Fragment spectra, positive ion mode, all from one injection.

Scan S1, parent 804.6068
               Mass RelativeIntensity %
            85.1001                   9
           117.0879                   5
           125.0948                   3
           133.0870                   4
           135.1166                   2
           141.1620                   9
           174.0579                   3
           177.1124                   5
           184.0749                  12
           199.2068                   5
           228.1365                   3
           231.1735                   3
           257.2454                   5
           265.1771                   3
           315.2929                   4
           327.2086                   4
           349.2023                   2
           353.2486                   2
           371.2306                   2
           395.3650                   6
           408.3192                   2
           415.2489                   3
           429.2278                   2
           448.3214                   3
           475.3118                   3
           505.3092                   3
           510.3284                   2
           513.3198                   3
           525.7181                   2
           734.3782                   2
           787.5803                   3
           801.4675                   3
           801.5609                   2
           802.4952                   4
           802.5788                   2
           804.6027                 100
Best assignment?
Neutral losses: NH3 to 787.5803. Small ions: 135.1166 C10H15+. Formula: undetermined. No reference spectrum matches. Elutes at 6.9 min.

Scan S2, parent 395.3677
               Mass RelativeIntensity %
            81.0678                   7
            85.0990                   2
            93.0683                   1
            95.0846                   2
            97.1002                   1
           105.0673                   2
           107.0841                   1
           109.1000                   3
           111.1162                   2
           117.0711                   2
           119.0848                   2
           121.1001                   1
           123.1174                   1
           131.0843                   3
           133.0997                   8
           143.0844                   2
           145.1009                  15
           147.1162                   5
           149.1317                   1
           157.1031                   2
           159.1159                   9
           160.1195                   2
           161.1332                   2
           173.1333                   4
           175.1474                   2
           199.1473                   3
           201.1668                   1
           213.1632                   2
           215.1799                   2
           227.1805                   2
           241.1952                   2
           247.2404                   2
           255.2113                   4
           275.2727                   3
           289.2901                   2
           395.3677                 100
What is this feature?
Best ion formula, uncertain: C29H47+. Confidence 0.88. Elutes at 6.9 min.
Peaks:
m/z 95.0846 C7H11+
m/z 97.1002 C7H13+
m/z 109.1000 C8H13+
m/z 111.1162 C8H15+
m/z 119.0848 C9H11+
m/z 121.1001 C9H13+
m/z 123.1174 C9H15+
m/z 143.0844 C11H11+
m/z 145.1009 C11H13+
m/z 147.1162 C11H15+
m/z 149.1317 C11H17+
m/z 159.1159 C12H15+
m/z 161.1332 C12H17+
m/z 175.1474 C13H19+
m/z 199.1473 C15H19+
m/z 213.1632 C16H21+
m/z 215.1799 C16H23+
m/z 241.1952 C18H25+
m/z 247.2404 C18H31+
m/z 255.2113 C19H27+
m/z 275.2727 C20H35+
m/z 395.3677 C29H47+ precursor
Possible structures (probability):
Ikshusterol, CCC(CCC(C)C1CCC2C3C(O)C=C4CC(O)CCC4(C)C3CCC12C)C(C)C as [M+H-2H2O]+, p=0.19
Stigmast-4-ene-3,6-diol, CCC(CCC(C)C1CCC2C3CC(O)C4=CC(O)CCC4(C)C3CCC12C)C(C)C as [M+H-2H2O]+, p=0.04
CCC(CCC(C)C1CCC2C3C=CC4=CC=CCC4(C)C3CCC12C)C(C)C as [M+H]+, p=0.04
something else, p=0.73

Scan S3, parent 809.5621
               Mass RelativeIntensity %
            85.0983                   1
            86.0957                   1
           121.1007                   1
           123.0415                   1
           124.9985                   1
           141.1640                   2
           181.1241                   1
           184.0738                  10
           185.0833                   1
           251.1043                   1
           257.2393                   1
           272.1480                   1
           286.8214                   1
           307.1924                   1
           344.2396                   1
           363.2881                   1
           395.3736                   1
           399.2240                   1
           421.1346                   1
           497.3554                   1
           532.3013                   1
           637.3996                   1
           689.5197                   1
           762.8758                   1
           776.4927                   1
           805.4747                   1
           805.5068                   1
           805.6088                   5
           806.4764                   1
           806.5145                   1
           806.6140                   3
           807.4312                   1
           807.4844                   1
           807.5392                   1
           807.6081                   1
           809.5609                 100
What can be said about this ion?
Small ions: 141.1640 C10H21+, 121.1007 C9H13+, 86.0957 C5H12N+. Formula: undetermined. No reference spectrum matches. Elutes at 6.9 min.

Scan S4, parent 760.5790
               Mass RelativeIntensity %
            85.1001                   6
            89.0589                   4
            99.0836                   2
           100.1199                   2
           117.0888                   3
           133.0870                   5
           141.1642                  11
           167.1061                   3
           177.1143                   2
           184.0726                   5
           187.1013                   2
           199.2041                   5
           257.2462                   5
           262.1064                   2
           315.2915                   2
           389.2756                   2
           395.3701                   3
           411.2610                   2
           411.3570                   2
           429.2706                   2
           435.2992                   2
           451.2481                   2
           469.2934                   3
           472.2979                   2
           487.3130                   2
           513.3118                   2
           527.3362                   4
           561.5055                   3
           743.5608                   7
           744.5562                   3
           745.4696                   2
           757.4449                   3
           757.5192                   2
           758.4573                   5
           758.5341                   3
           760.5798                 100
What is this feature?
Small ions: 141.1642 C10H21+, 89.0589 C4H9O2+. Formula: undetermined. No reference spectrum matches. Elutes at 6.9 min.

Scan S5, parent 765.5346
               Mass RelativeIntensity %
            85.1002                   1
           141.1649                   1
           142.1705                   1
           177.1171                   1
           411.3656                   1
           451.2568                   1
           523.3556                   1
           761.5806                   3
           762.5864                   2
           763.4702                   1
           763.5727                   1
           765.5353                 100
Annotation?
Best ion formula, uncertain: C38H78NaO13+. This ion alone may not settle the call. Elutes at 6.9 min.

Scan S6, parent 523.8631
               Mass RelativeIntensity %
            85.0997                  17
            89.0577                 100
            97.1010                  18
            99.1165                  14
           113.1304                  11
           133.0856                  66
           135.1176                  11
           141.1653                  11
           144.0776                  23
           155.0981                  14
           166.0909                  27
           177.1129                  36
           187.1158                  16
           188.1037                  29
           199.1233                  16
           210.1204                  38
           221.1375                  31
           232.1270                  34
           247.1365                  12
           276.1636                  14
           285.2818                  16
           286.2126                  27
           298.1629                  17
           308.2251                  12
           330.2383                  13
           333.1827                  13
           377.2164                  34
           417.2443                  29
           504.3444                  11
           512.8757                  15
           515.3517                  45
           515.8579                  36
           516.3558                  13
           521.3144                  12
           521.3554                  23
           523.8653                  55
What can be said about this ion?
Small ions: 133.0856 C6H13O3+, 99.1165 C7H15+, 97.1010 C7H13+. Formula: undetermined. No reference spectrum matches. Elutes at 6.9 min.

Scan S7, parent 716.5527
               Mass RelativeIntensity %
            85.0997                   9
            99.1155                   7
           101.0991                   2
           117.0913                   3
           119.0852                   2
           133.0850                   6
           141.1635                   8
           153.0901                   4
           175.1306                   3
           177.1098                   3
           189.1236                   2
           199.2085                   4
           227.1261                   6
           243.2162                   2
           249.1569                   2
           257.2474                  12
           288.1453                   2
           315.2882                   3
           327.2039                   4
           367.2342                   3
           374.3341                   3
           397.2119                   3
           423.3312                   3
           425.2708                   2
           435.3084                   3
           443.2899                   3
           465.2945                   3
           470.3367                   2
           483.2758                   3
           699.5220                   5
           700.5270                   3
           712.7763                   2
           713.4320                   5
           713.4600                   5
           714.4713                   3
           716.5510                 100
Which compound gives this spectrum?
Ion formula C36H78NO12+; adduct and structure open. This scan alone may not settle the call. Elutes at 6.9 min.

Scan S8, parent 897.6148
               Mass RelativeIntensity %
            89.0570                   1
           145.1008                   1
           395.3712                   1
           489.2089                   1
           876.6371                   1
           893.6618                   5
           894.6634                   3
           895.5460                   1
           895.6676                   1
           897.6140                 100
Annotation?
Best ion formula, uncertain: C44H90NaO16+. This ion alone may not settle the call. Elutes at 7.0 min.

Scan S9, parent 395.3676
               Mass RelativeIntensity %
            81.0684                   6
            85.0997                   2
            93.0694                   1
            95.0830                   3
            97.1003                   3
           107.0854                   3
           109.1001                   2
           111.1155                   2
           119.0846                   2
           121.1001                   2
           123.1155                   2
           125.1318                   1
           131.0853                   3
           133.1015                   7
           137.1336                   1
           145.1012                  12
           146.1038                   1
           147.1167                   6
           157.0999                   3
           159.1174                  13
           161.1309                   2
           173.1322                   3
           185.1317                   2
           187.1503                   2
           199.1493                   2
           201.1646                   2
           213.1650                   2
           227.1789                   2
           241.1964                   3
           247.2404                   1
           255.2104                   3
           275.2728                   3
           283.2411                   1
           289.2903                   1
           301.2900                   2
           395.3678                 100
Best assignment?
Best ion formula, uncertain: C29H47+. This scan alone may not settle the call. Confidence 0.79. Elutes at 7.0 min.
Peaks:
m/z 93.0694 C7H9+
m/z 97.1003 C7H13+
m/z 107.0854 C8H11+
m/z 109.1001 C8H13+
m/z 119.0846 C9H11+
m/z 121.1001 C9H13+
m/z 125.1318 C9H17+
m/z 131.0853 C10H11+
m/z 133.1015 C10H13+
m/z 145.1012 C11H13+
m/z 147.1167 C11H15+
m/z 157.0999 C12H13+
m/z 159.1174 C12H15+
m/z 173.1322 C13H17+
m/z 185.1317 C14H17+
m/z 227.1789 C17H23+
m/z 255.2104 C19H27+
m/z 275.2728 C20H35+
m/z 283.2411 C21H31+
m/z 395.3678 C29H47+ precursor
Possible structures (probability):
Ikshusterol, CCC(CCC(C)C1CCC2C3C(O)C=C4CC(O)CCC4(C)C3CCC12C)C(C)C as [M+H-2H2O]+, p=0.22
CCC(C=CC(C)C1CCC2C3C=CC45CC4CCC5(C)C3CCC12C)C(C)C as [M+H]+, p=0.06
CCC(CCC(C)C1CCC2C3C=CC4=CC=CCC4(C)C3CCC12C)C(C)C as [M+H]+, p=0.04
something else, p=0.68

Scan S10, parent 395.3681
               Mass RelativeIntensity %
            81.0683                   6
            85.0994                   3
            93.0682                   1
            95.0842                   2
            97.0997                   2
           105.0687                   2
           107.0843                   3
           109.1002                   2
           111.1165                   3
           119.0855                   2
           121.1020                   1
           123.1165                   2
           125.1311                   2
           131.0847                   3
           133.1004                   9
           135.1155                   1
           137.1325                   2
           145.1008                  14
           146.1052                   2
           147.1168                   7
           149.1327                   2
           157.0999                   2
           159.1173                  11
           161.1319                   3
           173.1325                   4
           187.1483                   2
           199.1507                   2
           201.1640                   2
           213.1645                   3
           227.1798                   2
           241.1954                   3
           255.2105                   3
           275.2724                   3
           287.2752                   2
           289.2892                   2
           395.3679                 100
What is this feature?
Best ion formula, uncertain: C29H47+. Confidence 0.88. Elutes at 7.0 min.
Peaks:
m/z 105.0687 C8H9+
m/z 109.1002 C8H13+
m/z 111.1165 C8H15+
m/z 119.0855 C9H11+
m/z 123.1165 C9H15+
m/z 131.0847 C10H11+
m/z 133.1004 C10H13+
m/z 137.1325 C10H17+
m/z 145.1008 C11H13+
m/z 147.1168 C11H15+
m/z 149.1327 C11H17+
m/z 159.1173 C12H15+
m/z 161.1319 C12H17+
m/z 173.1325 C13H17+
m/z 187.1483 C14H19+
m/z 201.1640 C15H21+
m/z 227.1798 C17H23+
m/z 241.1954 C18H25+
m/z 255.2105 C19H27+
m/z 275.2724 C20H35+
m/z 289.2892 C21H37+
m/z 395.3679 C29H47+ precursor
Possible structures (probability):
Ikshusterol, CCC(CCC(C)C1CCC2C3C(O)C=C4CC(O)CCC4(C)C3CCC12C)C(C)C as [M+H-2H2O]+, p=0.19
Stigmast-4-ene-3,6-diol, CCC(CCC(C)C1CCC2C3CC(O)C4=CC(O)CCC4(C)C3CCC12C)C(C)C as [M+H-2H2O]+, p=0.04
CCC(CCC(C)C1CCC2C3C=CC4=CC=CCC4(C)C3CCC12C)C(C)C as [M+H]+, p=0.04
something else, p=0.73

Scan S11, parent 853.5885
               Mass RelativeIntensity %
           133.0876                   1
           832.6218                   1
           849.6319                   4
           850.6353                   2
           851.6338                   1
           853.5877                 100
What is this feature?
Best ion formula, uncertain: C42H86NaO15+. This ion alone may not settle the call. Elutes at 7.0 min.

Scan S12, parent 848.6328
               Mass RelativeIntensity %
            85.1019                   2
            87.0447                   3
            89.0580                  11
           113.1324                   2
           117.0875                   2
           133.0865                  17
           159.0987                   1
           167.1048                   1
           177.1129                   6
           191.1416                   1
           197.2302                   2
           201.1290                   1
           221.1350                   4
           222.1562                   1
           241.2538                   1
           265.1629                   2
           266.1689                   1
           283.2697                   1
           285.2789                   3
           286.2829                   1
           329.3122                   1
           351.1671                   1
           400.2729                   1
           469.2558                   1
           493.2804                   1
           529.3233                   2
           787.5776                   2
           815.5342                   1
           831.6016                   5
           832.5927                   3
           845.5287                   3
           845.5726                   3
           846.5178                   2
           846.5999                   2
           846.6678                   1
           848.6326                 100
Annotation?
Best ion formula, uncertain: C42H90NO15+. This scan alone may not settle the call. Elutes at 7.0 min.

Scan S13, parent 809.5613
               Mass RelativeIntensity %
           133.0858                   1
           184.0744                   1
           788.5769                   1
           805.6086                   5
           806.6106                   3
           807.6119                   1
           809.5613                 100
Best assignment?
Best ion formula, uncertain: C40H82NaO14+. This ion alone may not settle the call. Elutes at 7.0 min.

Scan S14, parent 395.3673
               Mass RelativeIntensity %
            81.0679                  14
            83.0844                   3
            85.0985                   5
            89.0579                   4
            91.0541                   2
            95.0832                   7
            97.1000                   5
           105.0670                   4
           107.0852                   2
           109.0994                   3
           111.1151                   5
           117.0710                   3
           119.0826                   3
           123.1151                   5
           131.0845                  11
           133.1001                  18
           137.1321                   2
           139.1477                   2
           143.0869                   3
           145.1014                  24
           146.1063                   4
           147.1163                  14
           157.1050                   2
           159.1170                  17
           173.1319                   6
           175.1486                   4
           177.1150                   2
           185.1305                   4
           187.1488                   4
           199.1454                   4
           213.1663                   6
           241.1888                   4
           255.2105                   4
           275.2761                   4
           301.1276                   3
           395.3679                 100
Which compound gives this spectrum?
Ion formula C29H47+; adduct and structure open. This scan alone may not settle the call. Confidence 0.93. Elutes at 7.0 min.
Peaks:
m/z 83.0844 C6H11+
m/z 91.0541 C7H7+
m/z 97.1000 C7H13+
m/z 107.0852 C8H11+
m/z 131.0845 C10H11+
m/z 133.1001 C10H13+
m/z 137.1321 C10H17+
m/z 139.1477 C10H19+
m/z 145.1014 C11H13+
m/z 147.1163 C11H15+
m/z 159.1170 C12H15+
m/z 173.1319 C13H17+
m/z 175.1486 C13H19+
m/z 255.2105 C19H27+
m/z 395.3679 C29H47+ precursor

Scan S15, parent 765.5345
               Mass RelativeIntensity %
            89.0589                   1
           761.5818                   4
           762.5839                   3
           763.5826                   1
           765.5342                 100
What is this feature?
Best ion formula, uncertain: C38H78NaO13+. This ion alone may not settle the call. Elutes at 7.0 min.

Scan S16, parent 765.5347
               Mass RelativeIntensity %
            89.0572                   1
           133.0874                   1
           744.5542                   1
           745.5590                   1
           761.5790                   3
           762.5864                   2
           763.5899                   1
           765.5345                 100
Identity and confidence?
Best ion formula, uncertain: C38H78NaO13+. This ion alone may not settle the call. Elutes at 7.0 min.
